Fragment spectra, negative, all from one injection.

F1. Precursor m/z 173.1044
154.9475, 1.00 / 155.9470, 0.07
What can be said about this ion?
Likely formula C6H14N4O2 ([M-H]-, ion C6H13N4O2-). Much of the strong signal is not assigned to this ion. Retention time: 4.7 min. Collision energy 30.

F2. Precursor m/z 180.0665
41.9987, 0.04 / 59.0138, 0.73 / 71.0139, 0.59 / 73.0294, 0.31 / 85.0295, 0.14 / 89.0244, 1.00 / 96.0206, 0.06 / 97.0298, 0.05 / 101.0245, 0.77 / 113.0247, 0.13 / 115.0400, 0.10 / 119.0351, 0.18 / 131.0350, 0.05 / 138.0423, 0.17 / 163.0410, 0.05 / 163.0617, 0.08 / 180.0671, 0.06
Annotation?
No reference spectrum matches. Formula: undetermined. By mass alone: 113.0247 C5H5O3-, 101.0245 C4H5O3-, 97.0298 C5H5O2-, 85.0295 C4H5O2-, 73.0294 C3H5O2-, 71.0139 C3H3O2-, 59.0138 C2H3O2-. The spectrum may be mixed. Retention time: 4.7 min. Collision energy 30.

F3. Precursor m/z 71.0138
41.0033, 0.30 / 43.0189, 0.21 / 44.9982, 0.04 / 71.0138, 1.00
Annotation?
Likely formula C3H4O2 ([M-H]-, ion C3H3O2-). Retention time: 4.8 min. Collision energy 30.
Assigned peaks: 41.0033: C2HO- loss of CH2O; 43.0189: C2H3O- loss of CO; 44.9982: CHO2- loss of C2H2; 71.0138: C3H3O2- precursor
Ranked candidates for C3H4O2 [M-H]-: 36% Acrylic acid, C=CC(=O)O; 64% none of these

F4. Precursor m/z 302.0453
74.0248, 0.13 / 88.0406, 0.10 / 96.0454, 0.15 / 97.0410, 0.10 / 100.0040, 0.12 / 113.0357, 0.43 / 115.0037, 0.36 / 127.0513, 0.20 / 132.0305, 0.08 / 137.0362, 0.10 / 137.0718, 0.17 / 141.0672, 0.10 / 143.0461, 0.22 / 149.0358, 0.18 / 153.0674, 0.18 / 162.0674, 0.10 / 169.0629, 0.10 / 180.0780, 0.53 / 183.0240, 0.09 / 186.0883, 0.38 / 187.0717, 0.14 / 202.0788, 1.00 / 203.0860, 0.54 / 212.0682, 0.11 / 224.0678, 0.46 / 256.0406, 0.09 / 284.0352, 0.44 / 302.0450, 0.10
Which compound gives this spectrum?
Composition C10H12N3O6S-; not identified further. This scan alone may not settle the call. Retention time: 4.8 min. Collision energy 30.
Assigned peaks: 74.0248: C2H4NO2-; 88.0406: C3H6NO2-; 96.0454: C5H6NO-; 97.0410: C4H5N2O-; 100.0040: C3H2NO3-; 113.0357: C4H5N2O2-; 115.0037: C4H3O4-; 127.0513: C5H7N2O2-; 132.0305: C4H6NO4-; 137.0362: C6H5N2O2-; 137.0718: C7H9N2O-; 141.0672: C6H9N2O2-; 143.0461: C5H7N2O3-; 149.0358: C7H5N2O2-; 153.0674: C7H9N2O2-; 162.0674: C8H8N3O-; 180.0780: C8H10N3O2-; 183.0240: C7H7N2O2S-; 186.0883: C7H12N3O3-; 187.0717: C7H11N2O4-; 212.0682: C8H10N3O4- loss of C2H2O2S; 224.0678: C9H10N3O4- loss of CH2O2S; 256.0406: C9H10N3O4S- loss of CH2O2; 284.0352: C10H10N3O5S- loss of H2O; 302.0450: C10H12N3O6S- precursor

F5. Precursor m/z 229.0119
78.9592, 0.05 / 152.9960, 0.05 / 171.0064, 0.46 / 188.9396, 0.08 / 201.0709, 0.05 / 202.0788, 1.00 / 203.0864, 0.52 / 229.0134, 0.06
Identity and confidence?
Tentative composition C5H10O8P-. Much of the strong signal is not assigned to this ion. Retention time: 4.8 min. Collision energy 30.

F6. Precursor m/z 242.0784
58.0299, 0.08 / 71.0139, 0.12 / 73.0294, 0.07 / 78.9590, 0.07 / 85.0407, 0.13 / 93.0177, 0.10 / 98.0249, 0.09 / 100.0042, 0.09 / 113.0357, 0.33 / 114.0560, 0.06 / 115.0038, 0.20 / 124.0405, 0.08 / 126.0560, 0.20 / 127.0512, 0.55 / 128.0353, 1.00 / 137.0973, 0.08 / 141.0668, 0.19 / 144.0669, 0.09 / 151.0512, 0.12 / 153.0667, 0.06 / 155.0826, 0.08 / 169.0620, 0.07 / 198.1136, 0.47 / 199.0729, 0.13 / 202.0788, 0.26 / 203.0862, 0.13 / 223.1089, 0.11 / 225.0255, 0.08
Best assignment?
Tentative composition C9H12N3O5-. The spectrum may be mixed. Retention time: 4.7 min. Collision energy 30.
Assigned peaks: 58.0299: C2H4NO-; 71.0139: C3H3O2-; 73.0294: C3H5O2-; 85.0407: C3H5N2O-; 98.0249: C4H4NO2-; 100.0042: C3H2NO3-; 113.0357: C4H5N2O2-; 114.0560: C5H8NO2-; 115.0038: C4H3O4-; 124.0405: C6H6NO2-; 126.0560: C6H8NO2-; 127.0512: C5H7N2O2-; 128.0353: C5H6NO3-; 141.0668: C6H9N2O2-; 144.0669: C6H10NO3- loss of C3H2N2O2; 151.0512: C7H7N2O2- loss of C2H5NO3; 153.0667: C7H9N2O2- loss of C2H3NO3; 155.0826: C7H11N2O2- loss of C2HNO3; 169.0620: C7H9N2O3- loss of C2H3NO2; 199.0729: C8H11N2O4- loss of HNCO

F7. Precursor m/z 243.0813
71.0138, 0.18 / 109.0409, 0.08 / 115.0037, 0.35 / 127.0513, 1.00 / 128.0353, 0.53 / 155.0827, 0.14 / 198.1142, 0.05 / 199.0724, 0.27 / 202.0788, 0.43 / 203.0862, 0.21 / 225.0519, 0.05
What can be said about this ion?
Likely formula C9H13N3O5 ([M-H]-, ion C9H12N3O5-). What was isolated is the M+1 isotope of that ion. The spectrum may be mixed. Retention time: 4.7 min. Collision energy 30.

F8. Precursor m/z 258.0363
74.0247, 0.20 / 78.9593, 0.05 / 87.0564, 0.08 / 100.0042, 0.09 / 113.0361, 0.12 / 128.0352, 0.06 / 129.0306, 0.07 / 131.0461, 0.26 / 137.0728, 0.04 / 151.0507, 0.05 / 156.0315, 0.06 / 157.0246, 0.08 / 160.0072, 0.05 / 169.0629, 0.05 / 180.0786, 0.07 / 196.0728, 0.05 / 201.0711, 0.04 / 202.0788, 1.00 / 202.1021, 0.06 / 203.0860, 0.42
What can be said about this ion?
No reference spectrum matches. Formula: undetermined. By mass alone: 128.0352 C5H6NO3-, 113.0361 C4H5N2O2-, 100.0042 C3H2NO3-, 74.0247 C2H4NO2-. Possible markers: 74.0247 (glycinate). The spectrum may be mixed. Retention time: 4.6 min. Collision energy 30.

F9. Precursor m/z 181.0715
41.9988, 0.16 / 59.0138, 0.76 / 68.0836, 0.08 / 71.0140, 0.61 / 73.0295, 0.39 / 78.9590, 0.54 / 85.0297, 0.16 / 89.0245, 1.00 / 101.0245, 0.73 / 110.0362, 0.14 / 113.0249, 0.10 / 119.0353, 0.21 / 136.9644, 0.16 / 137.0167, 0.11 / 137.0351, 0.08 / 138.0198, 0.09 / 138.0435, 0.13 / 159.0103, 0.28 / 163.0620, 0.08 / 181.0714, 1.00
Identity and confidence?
[M-H]- of C6H14O6; probably Mannitol, OCC(O)C(O)C(O)C(O)CO or a near isomer. Likely class: Organooxygen compounds. The spectrum may be mixed. Retention time: 4.7 min. Collision energy 30.
Assigned peaks: 59.0138: C2H3O2-; 71.0140: C3H3O2-; 73.0295: C3H5O2-; 85.0297: C4H5O2- loss of C2H8O4; 89.0245: C3H5O3- loss of C3H8O3; 101.0245: C4H5O3- loss of C2H8O3; 113.0249: C5H5O3- loss of CH8O3; 119.0353: C4H7O4- loss of C2H6O2; 163.0620: C6H11O5- loss of H2O; 181.0714: C6H13O6- precursor
Ranked candidates for C6H14O6 [M-H]-: 88% Mannitol, OCC(O)C(O)C(O)C(O)CO; 12% none of these

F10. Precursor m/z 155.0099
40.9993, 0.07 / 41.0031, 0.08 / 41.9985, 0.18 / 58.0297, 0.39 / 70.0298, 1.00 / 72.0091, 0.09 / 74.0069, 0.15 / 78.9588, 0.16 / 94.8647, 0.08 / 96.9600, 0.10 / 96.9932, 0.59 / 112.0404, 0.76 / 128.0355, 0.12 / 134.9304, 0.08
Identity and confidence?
Composition C5H3N2O4-; not identified further. This scan alone may not settle the call. Retention time: 4.6 min. Collision energy 30.

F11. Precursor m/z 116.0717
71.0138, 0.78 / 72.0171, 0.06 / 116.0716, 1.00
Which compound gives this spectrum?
Likely formula C5H11NO2 ([M-H]-, ion C5H10NO2-). Retention time: 4.8 min. Collision energy 30.
Assigned peaks: 71.0138: C3H3O2- loss of C2H7N; 116.0716: C5H10NO2- precursor

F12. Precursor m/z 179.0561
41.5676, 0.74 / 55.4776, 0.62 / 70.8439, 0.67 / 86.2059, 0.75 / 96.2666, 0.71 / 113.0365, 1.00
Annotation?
Composition C6H11O6-; not identified further. This scan alone may not settle the call. Much of the strong signal is not assigned to this ion. The spectrum may be mixed. Retention time: 4.6 min. Collision energy 30.

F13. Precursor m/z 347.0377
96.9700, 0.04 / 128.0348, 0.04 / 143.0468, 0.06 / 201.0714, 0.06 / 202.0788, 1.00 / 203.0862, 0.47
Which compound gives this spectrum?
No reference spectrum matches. Candidate ion formulas, none certain: C20H11O4S-, score 0.13. Retention time: 4.7 min. Collision energy 30.

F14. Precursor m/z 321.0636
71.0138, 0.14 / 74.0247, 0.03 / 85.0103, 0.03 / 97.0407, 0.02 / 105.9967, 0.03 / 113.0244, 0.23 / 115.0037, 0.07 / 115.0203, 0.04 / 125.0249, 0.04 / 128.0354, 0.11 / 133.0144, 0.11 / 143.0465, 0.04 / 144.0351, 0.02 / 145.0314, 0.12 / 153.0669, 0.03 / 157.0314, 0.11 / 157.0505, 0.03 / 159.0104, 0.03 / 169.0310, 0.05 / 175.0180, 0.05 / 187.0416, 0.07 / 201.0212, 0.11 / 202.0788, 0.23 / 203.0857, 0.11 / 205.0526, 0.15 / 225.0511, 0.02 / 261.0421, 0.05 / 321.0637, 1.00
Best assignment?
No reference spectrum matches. Formula: undetermined. Neutral losses: C2H4O2 to 261.0421, C6H10O5 to 159.0104, C6H8O6 to 145.0314. By mass alone: 157.0505 C7H9O4-, 153.0669 C7H9N2O2-, 143.0465 C5H7N2O3-, 128.0354 C5H6NO3-, 115.0037 C4H3O4-, 113.0244 C5H5O3-, 97.0407 C4H5N2O-, 74.0247 C2H4NO2-, 71.0138 C3H3O2-. Possible markers: 113.0244 (hexuronic acid or hexose fragment). Retention time: 4.8 min. Collision energy 30.

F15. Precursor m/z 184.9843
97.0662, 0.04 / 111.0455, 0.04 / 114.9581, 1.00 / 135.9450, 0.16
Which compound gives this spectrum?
Reads as inorganic or metal-containing ion. Retention time: 4.8 min. Collision energy 30.

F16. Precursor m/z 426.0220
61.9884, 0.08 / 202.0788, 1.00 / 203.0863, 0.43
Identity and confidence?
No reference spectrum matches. Candidate ion formulas, none certain: C19H12N3O5S2-, score 0.40. Retention time: 4.8 min. Collision energy 30.

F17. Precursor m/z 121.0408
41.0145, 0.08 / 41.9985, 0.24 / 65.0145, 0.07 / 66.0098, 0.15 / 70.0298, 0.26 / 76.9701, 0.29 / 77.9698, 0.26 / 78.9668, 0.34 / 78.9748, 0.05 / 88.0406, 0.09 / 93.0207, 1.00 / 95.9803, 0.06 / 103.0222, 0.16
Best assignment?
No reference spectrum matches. Formula: undetermined. The spectrum may be mixed. Retention time: 4.7 min. Collision energy 30.

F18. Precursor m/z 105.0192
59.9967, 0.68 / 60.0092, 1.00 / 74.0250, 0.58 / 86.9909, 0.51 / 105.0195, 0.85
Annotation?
Composition C3H5O4-; not identified further. This ion alone may not settle the call. Much of the strong signal is not assigned to this ion. Retention time: 4.7 min. Collision energy 30.

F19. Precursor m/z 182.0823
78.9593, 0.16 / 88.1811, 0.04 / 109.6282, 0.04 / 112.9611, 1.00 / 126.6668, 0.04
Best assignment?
Tentative composition C9H12NO3-. Much of the strong signal is not assigned to this ion. Retention time: 4.6 min. Collision energy 30.

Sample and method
Mass spectrometer: Thermo Orbitrap Exploris 120
Study design: Untargeted metabolomics of wild-type and CRISPR TIGAR-knockout HT-29 Cl.16E goblet-like colon cells grown in bicarbonate-free DMEM with dialyzed serum. The design compares knockout with wild type, three biological replicates each, to see effects on the pentose phosphate pathway.
Run type: pooled QC
Sample: material: Tumor cells; chromatography: HILIC; ACQUITY UPLC BEH Amide (150 x 2.1 mm, 1.7 μm)
Study: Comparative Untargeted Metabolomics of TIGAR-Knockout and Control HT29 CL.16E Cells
